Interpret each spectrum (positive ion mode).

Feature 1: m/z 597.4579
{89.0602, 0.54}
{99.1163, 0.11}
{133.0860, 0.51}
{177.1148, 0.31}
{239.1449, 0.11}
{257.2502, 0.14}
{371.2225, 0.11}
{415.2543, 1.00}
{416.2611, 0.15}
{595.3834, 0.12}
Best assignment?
Ion C31H65O10+, likely [M+H]+ of C31H64O10; structure open. Likely class: Organooxygen compounds. Confidence 0.80. RT = 399 s.
Ranked candidates for C31H64O10 [M+H]+: CCCCCCCCCCCCCOCCOCCOCCOCCOCCOCCOCCOCCOCCO 0.20; CCCCCCCC(CCCCC)OCCOCCOCCOCCOCCOCCOCCOCCOCCO 0.04; none of these 0.76
Fragment ions: 89.0602 = C4H9O2+; 99.1163 = C7H15+; 133.0860 = C6H13O3+; 415.2543 = C18H39O10+

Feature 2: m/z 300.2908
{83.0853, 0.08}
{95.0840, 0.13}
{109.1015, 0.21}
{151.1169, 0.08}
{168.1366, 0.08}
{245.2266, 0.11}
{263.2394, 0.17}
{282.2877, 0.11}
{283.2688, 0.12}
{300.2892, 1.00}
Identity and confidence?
Ion formula C18H38NO2+; adduct and structure open. A better scan would help confirm this. RT = 396 s

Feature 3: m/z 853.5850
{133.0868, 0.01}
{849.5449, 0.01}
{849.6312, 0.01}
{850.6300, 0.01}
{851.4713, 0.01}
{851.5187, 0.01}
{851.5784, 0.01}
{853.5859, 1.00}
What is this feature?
Tentative composition C42H86NaO15+. Another ion of the same compound would help confirm this. RT = 412 s

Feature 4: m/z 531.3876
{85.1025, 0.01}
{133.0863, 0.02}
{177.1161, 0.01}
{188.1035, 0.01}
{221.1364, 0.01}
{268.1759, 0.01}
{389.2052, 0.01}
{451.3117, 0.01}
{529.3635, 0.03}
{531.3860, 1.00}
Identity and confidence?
Tentative composition C27H56NaO8+. A better scan would help confirm this. RT = 399 s

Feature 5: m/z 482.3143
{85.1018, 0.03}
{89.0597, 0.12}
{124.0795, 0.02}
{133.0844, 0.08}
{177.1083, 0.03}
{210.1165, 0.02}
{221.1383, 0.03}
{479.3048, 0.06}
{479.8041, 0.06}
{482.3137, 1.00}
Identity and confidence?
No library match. No confident formula. Small ions: 89.0597 C4H9O2+. RT = 416 s

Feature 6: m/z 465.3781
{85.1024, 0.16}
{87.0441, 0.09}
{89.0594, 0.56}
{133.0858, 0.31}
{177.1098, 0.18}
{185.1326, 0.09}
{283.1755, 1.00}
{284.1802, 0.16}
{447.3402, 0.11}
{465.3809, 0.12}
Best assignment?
Ion C25H53O7+, likely [M+H]+ of C25H52O7; structure open. A better scan would help confirm this. Confidence 0.82. RT = 401 s.
Ranked candidates for C25H52O7 [M+H]+: CCCCCCCCCCCCCOCCOCCOCCOCCOCCOCCO 0.31; CCCCCCCC(CCCCC)OCCOCCOCCOCCOCCOCCO 0.03; CCCCCCC(CCCCC)COCCOCCOCCOCCOCCOCCO 0.03; CCCCCCCCC(CCCC)OCCOCCOCCOCCOCCOCCO 0.03; CCCCCCCOCCOCCOCCOCCOCCOCCOCCCCCC 0.03; none of these 0.57
Fragment ions: 87.0441 = C4H7O2+; 185.1326 = C14H17+; 283.1755 = C12H27O7+; 465.3809 = precursor

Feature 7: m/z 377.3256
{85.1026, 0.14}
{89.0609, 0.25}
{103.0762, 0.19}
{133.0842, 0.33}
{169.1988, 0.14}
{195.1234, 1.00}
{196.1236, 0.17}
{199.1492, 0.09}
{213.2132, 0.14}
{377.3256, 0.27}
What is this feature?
Tentative composition C21H45O5+. RT = 404 s

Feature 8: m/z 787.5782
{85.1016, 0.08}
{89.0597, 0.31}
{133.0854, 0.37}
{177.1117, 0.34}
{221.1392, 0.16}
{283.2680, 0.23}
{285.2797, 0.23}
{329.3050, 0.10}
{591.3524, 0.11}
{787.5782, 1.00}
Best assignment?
Ion C40H83O14+, likely [M+H]+ of C40H82O14; structure open. Likely class: Organooxygen compounds. Confidence 0.80. RT = 419 s.
Ranked candidates for C40H82O14 [M+H]+: CCCCCCCCCCCCCCOCCOCCOCCOCCOCCOCCOCCOCCOCCOCCOCCOCCOCCO 0.35; none of these 0.65
Fragment ions: 85.1016 = C6H13+; 89.0597 = C4H9O2+; 133.0854 = C6H13O3+; 177.1117 = C8H17O4+; 329.3050 = C20H41O3+; 787.5782 = precursor

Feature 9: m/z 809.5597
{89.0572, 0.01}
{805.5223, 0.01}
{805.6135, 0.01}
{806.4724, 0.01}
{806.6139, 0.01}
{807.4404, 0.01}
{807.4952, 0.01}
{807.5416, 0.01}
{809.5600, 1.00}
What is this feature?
Tentative composition C43H83KN2O7P+. Another ion of the same compound would help confirm this. RT = 411 s

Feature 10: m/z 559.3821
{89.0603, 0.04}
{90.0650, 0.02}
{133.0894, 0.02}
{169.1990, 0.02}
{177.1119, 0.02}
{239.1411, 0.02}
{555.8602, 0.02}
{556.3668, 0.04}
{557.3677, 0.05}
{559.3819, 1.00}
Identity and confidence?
Tentative composition C28H56NaO9+. A better scan would help confirm this. RT = 406 s

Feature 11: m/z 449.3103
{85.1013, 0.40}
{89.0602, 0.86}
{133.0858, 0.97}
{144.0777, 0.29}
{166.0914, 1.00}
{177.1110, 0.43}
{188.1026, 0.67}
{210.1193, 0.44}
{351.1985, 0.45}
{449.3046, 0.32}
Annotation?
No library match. No confident formula. Small ions: 133.0858 C6H13O3+, 89.0602 C4H9O2+, 85.1013 C6H13+. RT = 417 s

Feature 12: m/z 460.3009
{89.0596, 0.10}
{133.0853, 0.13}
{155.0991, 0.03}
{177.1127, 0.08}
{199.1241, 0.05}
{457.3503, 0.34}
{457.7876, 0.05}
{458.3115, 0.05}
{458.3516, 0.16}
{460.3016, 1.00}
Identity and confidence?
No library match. No confident formula. Small ions: 89.0596 C4H9O2+. RT = 418 s

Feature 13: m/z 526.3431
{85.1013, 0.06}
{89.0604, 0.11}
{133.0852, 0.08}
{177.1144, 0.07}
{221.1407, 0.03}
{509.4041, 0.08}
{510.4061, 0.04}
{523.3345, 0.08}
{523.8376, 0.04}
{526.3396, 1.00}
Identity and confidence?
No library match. No confident formula. Small ions: 85.1013 C6H13+. RT = 405 s

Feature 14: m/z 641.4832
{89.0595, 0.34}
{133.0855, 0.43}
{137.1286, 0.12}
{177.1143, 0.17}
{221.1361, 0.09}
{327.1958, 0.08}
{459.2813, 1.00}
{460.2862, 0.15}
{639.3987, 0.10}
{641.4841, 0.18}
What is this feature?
Ion C33H69O11+, likely [M+H]+ of C33H68O11; structure open. Likely class: Organooxygen compounds. Confidence 0.88. RT = 398 s.
Ranked candidates for C33H68O11 [M+H]+: CCCCCCCCCCCC(C)OCCOCCOCCOCCOCCOCCOCCOCCOCCOCCO 0.23; C13-Alcohol-10-ethoxylate, CCCCCCCCCCCCCOCCOCCOCCOCCOCCOCCOCCOCCOCCOCCO 0.04; none of these 0.73
Fragment ions: 89.0595 = C4H9O2+; 133.0855 = C6H13O3+; 327.1958 = C21H27O3+; 459.2813 = C20H43O11+; 641.4841 = precursor

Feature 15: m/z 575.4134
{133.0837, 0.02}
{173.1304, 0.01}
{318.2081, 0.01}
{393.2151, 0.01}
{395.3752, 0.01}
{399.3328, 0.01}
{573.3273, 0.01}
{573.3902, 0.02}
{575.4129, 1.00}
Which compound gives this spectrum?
Tentative composition C29H60NaO9+. A better scan would help confirm this. RT = 398 s

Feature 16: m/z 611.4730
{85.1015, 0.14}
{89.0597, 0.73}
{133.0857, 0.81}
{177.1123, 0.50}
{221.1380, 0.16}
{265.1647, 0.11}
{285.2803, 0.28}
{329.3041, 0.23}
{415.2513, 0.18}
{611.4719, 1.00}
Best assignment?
Likely CCCCCCCCCCCCCCOCCOCCOCCOCCOCCOCCOCCOCCOCCO or a close isomer (C32H66O10, [M+H]+). Likely class: Organooxygen compounds. Confidence 0.72. RT = 425 s.
Ranked candidates for C32H66O10 [M+H]+: CCCCCCCCCCCCCCOCCOCCOCCOCCOCCOCCOCCOCCOCCO 0.72; none of these 0.28
Fragment ions: 85.1015 = C6H13+; 89.0597 = C4H9O2+; 133.0857 = C6H13O3+; 177.1123 = C8H17O4+; 221.1380 = C10H21O5+; 265.1647 = C12H25O6+; 329.3041 = C20H41O3+; 415.2513 = C18H39O10+; 611.4719 = precursor

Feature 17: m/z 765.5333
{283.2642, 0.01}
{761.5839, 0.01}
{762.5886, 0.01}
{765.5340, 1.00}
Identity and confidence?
Tentative composition C38H78NaO13+. Another ion of the same compound would help confirm this. RT = 420 s

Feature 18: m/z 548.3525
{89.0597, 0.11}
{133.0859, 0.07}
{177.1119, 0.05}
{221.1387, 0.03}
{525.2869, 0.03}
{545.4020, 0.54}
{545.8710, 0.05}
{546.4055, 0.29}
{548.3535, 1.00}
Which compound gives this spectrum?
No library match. No confident formula. Small ions: 133.0859 C6H13O3+, 89.0597 C4H9O2+. RT = 405 s

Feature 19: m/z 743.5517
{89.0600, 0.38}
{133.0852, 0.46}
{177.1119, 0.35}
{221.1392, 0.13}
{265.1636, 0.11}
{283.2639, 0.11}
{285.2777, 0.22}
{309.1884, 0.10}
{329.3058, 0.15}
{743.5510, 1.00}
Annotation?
Ion C38H79O13+, likely [M+H]+ of C38H78O13; structure open. Likely class: Organooxygen compounds. Confidence 0.80. RT = 420 s.
Ranked candidates for C38H78O13 [M+H]+: CCCCCCCCCCCCCCOCCOCCOCCOCCOCCOCCOCCOCCOCCOCCOCCOCCO 0.46; none of these 0.54
Fragment ions: 89.0600 = C4H9O2+; 133.0852 = C6H13O3+; 177.1119 = C8H17O4+; 265.1636 = C12H25O6+; 283.2639 = C18H35O2+; 285.2777 = C18H37O2+; 329.3058 = C20H41O3+; 743.5510 = precursor

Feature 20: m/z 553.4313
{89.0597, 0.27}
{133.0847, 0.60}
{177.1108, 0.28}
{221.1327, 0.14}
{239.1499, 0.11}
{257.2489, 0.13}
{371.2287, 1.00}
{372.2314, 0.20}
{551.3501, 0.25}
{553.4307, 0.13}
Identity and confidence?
Tentative composition C29H61O9+. A better scan would help confirm this. RT = 400 s

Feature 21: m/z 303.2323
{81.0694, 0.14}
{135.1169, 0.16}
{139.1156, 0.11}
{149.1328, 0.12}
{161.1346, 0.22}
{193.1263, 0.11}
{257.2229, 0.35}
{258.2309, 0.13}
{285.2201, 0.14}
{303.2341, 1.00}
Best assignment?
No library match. No confident formula. Small ions: 149.1328 C11H17+, 135.1169 C10H15+, 81.0694 C6H9+. RT = 406 s

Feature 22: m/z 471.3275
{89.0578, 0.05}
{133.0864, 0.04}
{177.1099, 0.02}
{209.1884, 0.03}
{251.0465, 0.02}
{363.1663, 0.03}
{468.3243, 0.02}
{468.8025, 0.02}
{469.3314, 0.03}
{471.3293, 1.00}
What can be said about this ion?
Tentative composition C24H48NaO7+. Another ion of the same compound would help confirm this. RT = 409 s

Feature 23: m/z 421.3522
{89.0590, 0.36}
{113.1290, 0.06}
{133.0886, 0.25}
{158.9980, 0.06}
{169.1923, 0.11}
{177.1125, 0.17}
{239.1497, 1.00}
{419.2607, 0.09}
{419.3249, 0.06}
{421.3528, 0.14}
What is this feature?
Ion C23H49O6+, likely [M+H]+ of C23H48O6; structure open. RT = 403 s

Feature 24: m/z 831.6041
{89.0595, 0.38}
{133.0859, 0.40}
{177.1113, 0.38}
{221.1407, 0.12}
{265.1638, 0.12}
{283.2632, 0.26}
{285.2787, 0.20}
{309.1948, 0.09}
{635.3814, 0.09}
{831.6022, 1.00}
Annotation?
Tentative composition C42H87O15+. Confidence 0.56. RT = 418 s.
Ranked candidates for C42H86O15 [M+H]+: CCCCCCCCCCCCCCOCCOCCOCCOCCOCCOCCOCCOCCOCCOCCOCCOCCOCCOCCO 0.38; none of these 0.62
Fragment ions: 89.0595 = C4H9O2+; 133.0859 = C6H13O3+; 177.1113 = C8H17O4+; 265.1638 = C12H25O6+; 283.2632 = C18H35O2+; 285.2787 = C18H37O2+; 635.3814 = C28H59O15+; 831.6022 = precursor

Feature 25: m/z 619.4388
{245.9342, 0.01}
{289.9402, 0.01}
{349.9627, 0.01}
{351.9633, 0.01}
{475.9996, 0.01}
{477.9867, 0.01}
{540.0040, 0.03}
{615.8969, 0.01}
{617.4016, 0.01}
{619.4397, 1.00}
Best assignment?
Ion formula C31H64NaO10+; adduct and structure open. Another ion of the same compound would help confirm this. RT = 398 s

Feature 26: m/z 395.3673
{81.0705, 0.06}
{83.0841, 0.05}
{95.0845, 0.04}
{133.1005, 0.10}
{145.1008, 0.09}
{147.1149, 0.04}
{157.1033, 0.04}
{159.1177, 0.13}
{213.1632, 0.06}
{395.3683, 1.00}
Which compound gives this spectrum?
Ion formula C29H47+; adduct and structure open. A better scan would help confirm this. RT = 411 s

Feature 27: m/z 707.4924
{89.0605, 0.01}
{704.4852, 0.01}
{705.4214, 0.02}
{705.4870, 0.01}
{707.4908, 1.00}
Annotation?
Tentative composition C35H72NaO12+. Another ion of the same compound would help confirm this. RT = 396 s

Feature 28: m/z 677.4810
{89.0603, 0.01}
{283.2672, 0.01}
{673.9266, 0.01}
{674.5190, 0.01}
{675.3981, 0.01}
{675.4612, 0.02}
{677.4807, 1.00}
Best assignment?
Tentative composition C34H70NaO11+. Another ion of the same compound would help confirm this. RT = 414 s

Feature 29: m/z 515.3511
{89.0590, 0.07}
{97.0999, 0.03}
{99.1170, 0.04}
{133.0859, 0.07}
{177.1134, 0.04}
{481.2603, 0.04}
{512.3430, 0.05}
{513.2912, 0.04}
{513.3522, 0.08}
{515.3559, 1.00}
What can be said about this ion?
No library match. No confident formula. Small ions: 133.0859 C6H13O3+, 99.1170 C7H15+, 89.0590 C4H9O2+. RT = 406 s

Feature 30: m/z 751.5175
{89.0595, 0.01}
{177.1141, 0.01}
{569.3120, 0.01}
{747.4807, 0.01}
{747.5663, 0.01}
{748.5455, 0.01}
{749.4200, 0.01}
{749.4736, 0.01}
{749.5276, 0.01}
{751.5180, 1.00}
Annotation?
Tentative composition C37H76NaO13+. Another ion of the same compound would help confirm this. RT = 396 s

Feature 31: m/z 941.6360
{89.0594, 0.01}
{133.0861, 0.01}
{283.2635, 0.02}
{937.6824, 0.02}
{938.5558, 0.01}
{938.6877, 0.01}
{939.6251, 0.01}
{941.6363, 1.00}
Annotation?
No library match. No confident formula. Small ions: 133.0861 C6H13O3+, 89.0594 C4H9O2+. RT = 416 s

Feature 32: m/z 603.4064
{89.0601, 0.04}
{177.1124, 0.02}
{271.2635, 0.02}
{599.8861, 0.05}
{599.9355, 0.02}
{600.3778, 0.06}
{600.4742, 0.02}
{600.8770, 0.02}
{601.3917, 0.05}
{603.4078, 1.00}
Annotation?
Ion formula C30H60NaO10+; adduct and structure open. Another ion of the same compound would help confirm this. RT = 405 s

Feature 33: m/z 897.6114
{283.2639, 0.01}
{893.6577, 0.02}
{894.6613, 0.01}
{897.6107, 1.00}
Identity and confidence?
Tentative composition C44H90NaO16+. Another ion of the same compound would help confirm this. RT = 417 s

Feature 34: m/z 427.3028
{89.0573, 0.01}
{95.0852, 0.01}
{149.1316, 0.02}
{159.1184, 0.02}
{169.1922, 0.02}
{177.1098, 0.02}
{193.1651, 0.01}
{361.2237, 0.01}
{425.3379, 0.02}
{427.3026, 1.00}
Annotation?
Ion formula C22H44NaO6+; adduct and structure open. Another ion of the same compound would help confirm this. RT = 409 s
